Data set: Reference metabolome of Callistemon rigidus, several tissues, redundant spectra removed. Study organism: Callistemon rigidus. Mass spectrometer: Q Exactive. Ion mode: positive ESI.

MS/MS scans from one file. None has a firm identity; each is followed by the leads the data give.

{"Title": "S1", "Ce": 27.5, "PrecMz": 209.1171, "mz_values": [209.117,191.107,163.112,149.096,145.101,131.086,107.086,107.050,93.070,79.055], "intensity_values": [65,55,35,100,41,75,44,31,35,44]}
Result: Tentatively 12-hydroxyjasmonic acid, O=C(O)CC1CCC(=O)C1CC=CCCO or a related isomer (C12H18O4, [M+H-H2O]+). Confidence 0.64.
Peak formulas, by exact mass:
m/z 79.055 C6H7+
m/z 93.070 C7H9+
m/z 107.050 C7H7O+
m/z 107.086 C8H11+
m/z 131.086 C10H11+
m/z 145.101 C11H13+
m/z 149.096 C10H13O+
m/z 163.112 C11H15O+
m/z 191.107 C12H15O2+
m/z 209.117 C12H17O3+ precursor
Candidates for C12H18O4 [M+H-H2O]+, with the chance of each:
12-hydroxyjasmonic acid, O=C(O)CC1CCC(=O)C1CC=CCCO (23%)
4'-hydroxyjasmonic acid, CC(O)C=CCC1C(=O)CCC1CC(=O)O (6%)
other (71%)

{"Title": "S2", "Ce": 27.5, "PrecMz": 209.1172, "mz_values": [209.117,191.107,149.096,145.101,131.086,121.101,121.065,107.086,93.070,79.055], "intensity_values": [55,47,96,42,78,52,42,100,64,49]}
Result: Tentatively 12-hydroxyjasmonic acid, O=C(O)CC1CCC(=O)C1CC=CCCO or a related isomer (C12H18O4, [M+H-H2O]+). Confidence 0.62.
Peak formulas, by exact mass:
m/z 79.055 C6H7+
m/z 93.070 C7H9+
m/z 107.086 C8H11+
m/z 121.065 C8H9O+
m/z 121.101 C9H13+
m/z 131.086 C10H11+
m/z 145.101 C11H13+
m/z 149.096 C10H13O+
m/z 191.107 C12H15O2+
m/z 209.117 C12H17O3+ precursor
Candidates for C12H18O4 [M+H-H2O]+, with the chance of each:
12-hydroxyjasmonic acid, O=C(O)CC1CCC(=O)C1CC=CCCO (22%)
4'-hydroxyjasmonic acid, CC(O)C=CCC1C(=O)CCC1CC(=O)O (6%)
other (72%)

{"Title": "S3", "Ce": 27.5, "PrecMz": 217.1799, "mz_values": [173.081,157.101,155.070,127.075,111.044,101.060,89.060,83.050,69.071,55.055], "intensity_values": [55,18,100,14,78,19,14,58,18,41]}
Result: Ion C12H25O3+, likely [M+H]+ of C12H24O3; structure open.

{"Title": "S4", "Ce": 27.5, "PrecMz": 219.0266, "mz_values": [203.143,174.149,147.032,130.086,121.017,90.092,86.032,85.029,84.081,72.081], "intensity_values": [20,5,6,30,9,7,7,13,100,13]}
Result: Low-mass fragments fit 85.029 C4H5O2+.

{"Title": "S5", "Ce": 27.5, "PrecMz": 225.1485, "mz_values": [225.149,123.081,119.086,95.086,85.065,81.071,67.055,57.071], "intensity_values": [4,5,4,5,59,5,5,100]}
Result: Ion C13H21O3+, likely [M+H]+ of C13H20O3; structure open. Confidence 0.84.
Peak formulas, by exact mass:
m/z 57.071 C4H9+
m/z 67.055 C5H7+
m/z 81.071 C6H9+
m/z 85.065 C5H9O+
m/z 95.086 C7H11+
m/z 119.086 C9H11+
m/z 123.081 C8H11O+
m/z 225.149 C13H21O3+ precursor

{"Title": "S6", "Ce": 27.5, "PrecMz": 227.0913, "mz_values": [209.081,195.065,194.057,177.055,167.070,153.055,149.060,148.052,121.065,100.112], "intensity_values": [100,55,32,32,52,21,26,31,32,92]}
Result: Ion C11H15O5+, likely [M+H]+ of C11H14O5; structure open. Confidence 0.84.
Peak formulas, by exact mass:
m/z 121.065 C8H9O+
m/z 148.052 C9H8O2+•
m/z 149.060 C9H9O2+
m/z 153.055 C8H9O3+
m/z 167.070 C9H11O3+
m/z 177.055 C10H9O3+
m/z 194.057 C10H10O4+•
m/z 195.065 C10H11O4+
m/z 209.081 C11H13O4+

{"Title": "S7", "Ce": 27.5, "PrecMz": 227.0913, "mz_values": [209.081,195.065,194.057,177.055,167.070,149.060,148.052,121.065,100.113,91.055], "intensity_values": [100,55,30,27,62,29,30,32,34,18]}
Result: Ion C11H15O5+, likely [M+H]+ of C11H14O5; structure open. Confidence 0.85.
Peak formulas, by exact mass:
m/z 91.055 C7H7+
m/z 121.065 C8H9O+
m/z 148.052 C9H8O2+•
m/z 149.060 C9H9O2+
m/z 167.070 C9H11O3+
m/z 177.055 C10H9O3+
m/z 194.057 C10H10O4+•
m/z 195.065 C10H11O4+
m/z 209.081 C11H13O4+

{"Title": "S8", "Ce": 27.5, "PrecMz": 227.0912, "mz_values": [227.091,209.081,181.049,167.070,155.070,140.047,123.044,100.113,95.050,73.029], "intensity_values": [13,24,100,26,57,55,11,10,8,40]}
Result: [M+H]+ of C11H14O5; best candidate, uncertain: COc1cc(C(=O)CCO)cc(OC)c1O. Likely class: Organooxygen compounds. Confidence 0.67.
Peak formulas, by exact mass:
m/z 73.029 C3H5O2+
m/z 95.050 C6H7O+
m/z 123.044 C7H7O2+
m/z 140.047 C7H8O3+•
m/z 155.070 C8H11O3+
m/z 167.070 C9H11O3+
m/z 181.049 C9H9O4+
m/z 209.081 C11H13O4+
m/z 227.091 C11H15O5+ precursor
Candidates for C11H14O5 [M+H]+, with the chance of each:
COc1cc(C(=O)CCO)cc(OC)c1O (67%)
other (33%)

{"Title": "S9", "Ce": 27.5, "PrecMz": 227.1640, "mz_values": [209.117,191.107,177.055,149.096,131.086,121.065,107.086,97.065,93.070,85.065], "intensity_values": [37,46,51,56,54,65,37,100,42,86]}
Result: Ion C13H23O3+, likely [M+H]+ of C13H22O3; structure open. Confidence 0.74.
Peak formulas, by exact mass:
m/z 85.065 C5H9O+
m/z 93.070 C7H9+
m/z 97.065 C6H9O+
m/z 107.086 C8H11+
m/z 121.065 C8H9O+
m/z 131.086 C10H11+
m/z 149.096 C10H13O+

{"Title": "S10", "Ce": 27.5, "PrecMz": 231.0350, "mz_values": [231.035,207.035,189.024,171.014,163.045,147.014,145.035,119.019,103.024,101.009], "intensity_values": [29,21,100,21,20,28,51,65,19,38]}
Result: Mass differences fit C2H2O to 189.024, C2H4O2 to 171.014, C3H2O3 to 145.035.

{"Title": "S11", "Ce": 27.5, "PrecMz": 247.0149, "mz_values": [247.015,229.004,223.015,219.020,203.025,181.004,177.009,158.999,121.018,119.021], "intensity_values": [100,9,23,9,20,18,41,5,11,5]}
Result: Formula candidates: C9H8N2NaO3S+, score 0.16. Mass differences fit H2O to 229.004, CO to 219.020, CO2 to 203.025.

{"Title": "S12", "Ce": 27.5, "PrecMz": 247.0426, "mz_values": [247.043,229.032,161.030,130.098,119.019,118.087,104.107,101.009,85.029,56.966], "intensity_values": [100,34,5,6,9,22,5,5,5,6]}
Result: Mass differences fit H2O to 229.032. Low-mass fragments fit 85.029 C4H5O2+.

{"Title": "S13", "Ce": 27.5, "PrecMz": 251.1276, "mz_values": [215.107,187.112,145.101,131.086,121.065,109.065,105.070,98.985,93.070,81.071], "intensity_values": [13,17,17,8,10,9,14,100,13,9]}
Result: Ion formula C14H19O4+; adduct and structure open. Much of the strong signal is not assigned to this ion.

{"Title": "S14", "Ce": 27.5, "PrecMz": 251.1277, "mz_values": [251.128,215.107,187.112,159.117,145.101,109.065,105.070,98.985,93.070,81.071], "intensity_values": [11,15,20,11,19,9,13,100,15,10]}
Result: Ion formula C14H19O4+; adduct and structure open. Confidence 1.00.
Peak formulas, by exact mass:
m/z 81.071 C6H9+
m/z 93.070 C7H9+
m/z 105.070 C8H9+
m/z 109.065 C7H9O+
m/z 145.101 C11H13+
m/z 159.117 C12H15+
m/z 187.112 C13H15O+
m/z 215.107 C14H15O2+
m/z 251.128 C14H19O4+ precursor

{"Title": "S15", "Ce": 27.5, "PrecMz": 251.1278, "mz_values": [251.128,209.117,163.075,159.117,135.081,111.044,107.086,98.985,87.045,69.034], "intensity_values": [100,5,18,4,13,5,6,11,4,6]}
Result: Ion C14H19O4+, likely [M+H]+ of C14H18O4; structure open. Confidence 0.72.
Peak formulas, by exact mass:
m/z 69.034 C4H5O+
m/z 87.045 C4H7O2+
m/z 107.086 C8H11+
m/z 111.044 C6H7O2+
m/z 135.081 C9H11O+
m/z 159.117 C12H15+
m/z 163.075 C10H11O2+
m/z 209.117 C12H17O3+
m/z 251.128 C14H19O4+ precursor

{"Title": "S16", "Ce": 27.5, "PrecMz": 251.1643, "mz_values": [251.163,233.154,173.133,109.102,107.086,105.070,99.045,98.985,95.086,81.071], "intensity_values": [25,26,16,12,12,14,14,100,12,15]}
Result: Ion formula C15H23O3+; adduct and structure open. Confidence 1.00.
Peak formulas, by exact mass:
m/z 81.071 C6H9+
m/z 95.086 C7H11+
m/z 99.045 C5H7O2+
m/z 105.070 C8H9+
m/z 107.086 C8H11+
m/z 109.102 C8H13+
m/z 173.133 C13H17+
m/z 233.154 C15H21O2+
m/z 251.163 C15H23O3+ precursor

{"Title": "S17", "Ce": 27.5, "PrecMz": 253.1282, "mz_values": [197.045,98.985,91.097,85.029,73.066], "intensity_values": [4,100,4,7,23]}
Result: Best ion formula, uncertain: C10H21O7+. Much of the strong signal is not assigned to this ion.

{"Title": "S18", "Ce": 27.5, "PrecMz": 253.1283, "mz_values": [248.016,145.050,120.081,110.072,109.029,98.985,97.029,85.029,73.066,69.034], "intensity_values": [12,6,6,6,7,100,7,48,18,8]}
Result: Ion C10H21O7+, likely [M+H]+ of C10H20O7; structure open. Much of the strong signal is not assigned to this ion.

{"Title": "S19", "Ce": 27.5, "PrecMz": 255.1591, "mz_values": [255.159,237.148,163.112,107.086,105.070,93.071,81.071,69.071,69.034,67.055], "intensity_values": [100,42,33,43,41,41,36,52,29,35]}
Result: Ion C14H23O4+, likely [M+H]+ of C14H22O4; structure open. Confidence 0.82.
Peak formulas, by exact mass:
m/z 67.055 C5H7+
m/z 69.034 C4H5O+
m/z 69.071 C5H9+
m/z 81.071 C6H9+
m/z 93.071 C7H9+
m/z 105.070 C8H9+
m/z 107.086 C8H11+
m/z 163.112 C11H15O+
m/z 237.148 C14H21O3+
m/z 255.159 C14H23O4+ precursor

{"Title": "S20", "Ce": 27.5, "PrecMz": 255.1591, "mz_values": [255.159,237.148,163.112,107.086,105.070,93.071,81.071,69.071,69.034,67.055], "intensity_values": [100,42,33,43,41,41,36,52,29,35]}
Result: Ion C14H23O4+, likely [M+H]+ of C14H22O4; structure open. Confidence 0.82.
Peak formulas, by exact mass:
m/z 67.055 C5H7+
m/z 69.034 C4H5O+
m/z 69.071 C5H9+
m/z 81.071 C6H9+
m/z 93.071 C7H9+
m/z 105.070 C8H9+
m/z 107.086 C8H11+
m/z 163.112 C11H15O+
m/z 237.148 C14H21O3+
m/z 255.159 C14H23O4+ precursor

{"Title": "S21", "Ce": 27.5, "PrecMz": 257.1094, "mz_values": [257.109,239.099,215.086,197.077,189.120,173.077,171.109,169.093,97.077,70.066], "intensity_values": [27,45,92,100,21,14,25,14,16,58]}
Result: Mass differences fit H2O to 239.099, C3H2O3 to 171.109. Low-mass fragments fit 97.077 C5H9N2+.

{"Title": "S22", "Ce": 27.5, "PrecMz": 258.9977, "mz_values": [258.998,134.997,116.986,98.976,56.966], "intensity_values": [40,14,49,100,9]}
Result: Likely inorganic or metal-containing ion. Confidence 0.80.

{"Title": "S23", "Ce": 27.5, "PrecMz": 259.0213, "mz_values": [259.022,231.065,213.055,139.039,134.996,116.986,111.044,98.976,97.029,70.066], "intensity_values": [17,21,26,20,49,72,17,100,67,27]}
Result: Low-mass fragments fit 139.039 C7H7O3+, 97.029 C5H5O2+.

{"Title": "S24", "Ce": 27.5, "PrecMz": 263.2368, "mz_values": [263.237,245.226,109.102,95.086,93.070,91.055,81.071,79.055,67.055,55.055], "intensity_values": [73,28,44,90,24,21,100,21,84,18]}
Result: Ion formula C18H31O+; adduct and structure open. Likely class: Fatty Acyls. Confidence 1.00.
Peak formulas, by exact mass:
m/z 55.055 C4H7+
m/z 67.055 C5H7+
m/z 79.055 C6H7+
m/z 81.071 C6H9+
m/z 91.055 C7H7+
m/z 93.070 C7H9+
m/z 95.086 C7H11+
m/z 109.102 C8H13+
m/z 245.226 C18H29+
m/z 263.237 C18H31O+ precursor

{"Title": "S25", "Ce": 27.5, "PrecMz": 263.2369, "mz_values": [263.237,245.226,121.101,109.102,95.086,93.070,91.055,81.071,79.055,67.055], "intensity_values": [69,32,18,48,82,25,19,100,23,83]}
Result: Ion formula C18H31O+; adduct and structure open. Likely class: Fatty Acyls. Confidence 1.00.
Peak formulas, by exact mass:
m/z 67.055 C5H7+
m/z 79.055 C6H7+
m/z 81.071 C6H9+
m/z 91.055 C7H7+
m/z 93.070 C7H9+
m/z 95.086 C7H11+
m/z 109.102 C8H13+
m/z 121.101 C9H13+
m/z 245.226 C18H29+
m/z 263.237 C18H31O+ precursor

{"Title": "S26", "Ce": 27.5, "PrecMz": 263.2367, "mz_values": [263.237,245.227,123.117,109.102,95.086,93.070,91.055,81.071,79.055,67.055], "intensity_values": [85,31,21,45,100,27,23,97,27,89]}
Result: Ion formula C18H31O+; adduct and structure open. Likely class: Fatty Acyls. Confidence 1.00.
Peak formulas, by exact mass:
m/z 67.055 C5H7+
m/z 79.055 C6H7+
m/z 81.071 C6H9+
m/z 91.055 C7H7+
m/z 93.070 C7H9+
m/z 95.086 C7H11+
m/z 109.102 C8H13+
m/z 123.117 C9H15+
m/z 245.227 C18H29+
m/z 263.237 C18H31O+ precursor

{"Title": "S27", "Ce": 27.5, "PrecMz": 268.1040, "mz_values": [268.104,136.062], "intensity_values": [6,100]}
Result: [M+H]+ of C10H13N5O4; best candidate, uncertain: Adenosine, Nc1ncnc2c1ncn2C1OC(CO)C(O)C1O. Confidence 0.54.
Peak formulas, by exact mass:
m/z 136.062 C5H6N5+
m/z 268.104 C10H14N5O4+ precursor
Candidates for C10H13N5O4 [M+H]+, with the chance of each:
Adenosine, Nc1ncnc2c1ncn2C1OC(CO)C(O)C1O (54%)
other (46%)

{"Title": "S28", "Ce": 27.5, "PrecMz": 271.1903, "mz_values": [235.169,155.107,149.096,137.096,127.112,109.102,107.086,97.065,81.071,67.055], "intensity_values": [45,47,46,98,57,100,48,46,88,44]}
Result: Ion C15H27O4+, likely [M+H]+ of C15H26O4; structure open. Confidence 0.72.
Peak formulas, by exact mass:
m/z 67.055 C5H7+
m/z 81.071 C6H9+
m/z 97.065 C6H9O+
m/z 107.086 C8H11+
m/z 109.102 C8H13+
m/z 127.112 C8H15O+
m/z 137.096 C9H13O+
m/z 149.096 C10H13O+
m/z 155.107 C9H15O2+
m/z 235.169 C15H23O2+

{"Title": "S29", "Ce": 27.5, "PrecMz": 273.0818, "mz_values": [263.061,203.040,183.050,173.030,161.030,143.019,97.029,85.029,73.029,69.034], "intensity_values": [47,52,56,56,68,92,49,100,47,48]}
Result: Not annotated.

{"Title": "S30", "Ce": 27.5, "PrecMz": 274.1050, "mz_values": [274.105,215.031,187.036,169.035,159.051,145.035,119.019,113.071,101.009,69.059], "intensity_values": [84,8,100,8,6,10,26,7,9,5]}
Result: Best ion formula, uncertain: C13H17NNaO4+. Confidence 0.69.
Peak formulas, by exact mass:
m/z 187.036 C9H8NaO3+
m/z 215.031 C10H8NaO4+
m/z 274.105 C13H17NNaO4+ precursor
